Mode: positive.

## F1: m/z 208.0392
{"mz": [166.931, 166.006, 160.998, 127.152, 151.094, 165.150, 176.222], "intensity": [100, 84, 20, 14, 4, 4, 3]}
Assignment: Reads as inorganic or metal-containing ion. A better scan would help confirm this. Estimated probability 0.73. tR 1291 s.

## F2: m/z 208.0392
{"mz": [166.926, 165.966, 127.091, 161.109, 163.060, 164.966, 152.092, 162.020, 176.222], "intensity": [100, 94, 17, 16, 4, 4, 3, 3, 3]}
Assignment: Reads as inorganic or metal-containing ion. A better scan would help confirm this. Estimated probability 0.54. tR 1296 s.

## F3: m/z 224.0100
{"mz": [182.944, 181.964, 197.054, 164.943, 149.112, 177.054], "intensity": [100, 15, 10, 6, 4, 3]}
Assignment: Reads as inorganic or metal-containing ion. A better scan would help confirm this. Estimated probability 0.78. tR 1293 s.

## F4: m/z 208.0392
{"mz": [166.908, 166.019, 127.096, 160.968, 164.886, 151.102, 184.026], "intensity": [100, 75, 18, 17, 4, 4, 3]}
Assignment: Reads as inorganic or metal-containing ion. A better scan would help confirm this. Estimated probability 0.74. tR 1289 s.

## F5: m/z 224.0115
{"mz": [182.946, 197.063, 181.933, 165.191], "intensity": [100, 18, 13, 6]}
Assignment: Reads as inorganic or metal-containing ion. A better scan would help confirm this. Estimated probability 0.78. tR 1292 s.

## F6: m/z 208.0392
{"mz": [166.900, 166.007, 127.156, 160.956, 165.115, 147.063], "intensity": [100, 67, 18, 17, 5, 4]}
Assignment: Reads as inorganic or metal-containing ion. A better scan would help confirm this. Estimated probability 0.74. tR 1288 s.

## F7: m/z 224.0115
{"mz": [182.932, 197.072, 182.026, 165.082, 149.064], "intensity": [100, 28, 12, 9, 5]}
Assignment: Reads as inorganic or metal-containing ion. A better scan would help confirm this. Estimated probability 0.78. tR 1290 s.

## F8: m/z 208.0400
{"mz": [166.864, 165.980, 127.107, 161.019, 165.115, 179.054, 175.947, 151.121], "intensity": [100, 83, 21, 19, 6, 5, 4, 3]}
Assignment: Reads as inorganic or metal-containing ion. A better scan would help confirm this. Estimated probability 0.54. tR 1300 s.

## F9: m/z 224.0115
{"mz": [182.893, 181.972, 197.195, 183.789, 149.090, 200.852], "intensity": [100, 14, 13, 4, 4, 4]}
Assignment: Reads as inorganic or metal-containing ion. A better scan would help confirm this. Estimated probability 0.78. tR 1287 s.

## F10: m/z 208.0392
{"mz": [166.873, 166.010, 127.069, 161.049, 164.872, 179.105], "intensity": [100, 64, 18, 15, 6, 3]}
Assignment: Reads as inorganic or metal-containing ion. A better scan would help confirm this. Estimated probability 0.78. tR 1299 s.

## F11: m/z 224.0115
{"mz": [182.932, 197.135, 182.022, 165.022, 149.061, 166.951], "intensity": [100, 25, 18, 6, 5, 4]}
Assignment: Reads as inorganic or metal-containing ion. A better scan would help confirm this. Estimated probability 0.78. tR 1289 s.

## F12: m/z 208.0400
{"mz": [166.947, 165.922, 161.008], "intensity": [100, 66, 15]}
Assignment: Reads as inorganic or metal-containing ion. A better scan would help confirm this. Estimated probability 0.78. tR 1294 s.

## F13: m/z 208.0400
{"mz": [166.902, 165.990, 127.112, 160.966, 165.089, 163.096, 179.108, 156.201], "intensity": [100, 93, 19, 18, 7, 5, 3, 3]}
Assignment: Reads as inorganic or metal-containing ion. A better scan would help confirm this. Estimated probability 0.78. tR 1295 s.

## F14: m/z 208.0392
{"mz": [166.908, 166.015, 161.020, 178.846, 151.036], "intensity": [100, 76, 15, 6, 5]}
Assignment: Reads as inorganic or metal-containing ion. A better scan would help confirm this. Estimated probability 0.74. tR 1298 s.

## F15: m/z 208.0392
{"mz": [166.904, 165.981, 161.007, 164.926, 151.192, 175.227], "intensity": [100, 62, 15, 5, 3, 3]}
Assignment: Reads as inorganic or metal-containing ion. A better scan would help confirm this. Estimated probability 0.62. tR 1292 s.

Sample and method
Organism or sample type: Thalassiosira pseudonana
Acquired on: Thermo Scientific LTQ FT Ultra
Method: reverse phase LC, LTQ FT Ultra, ESI positive
Extract: 90:10 water:acetonitrile
Data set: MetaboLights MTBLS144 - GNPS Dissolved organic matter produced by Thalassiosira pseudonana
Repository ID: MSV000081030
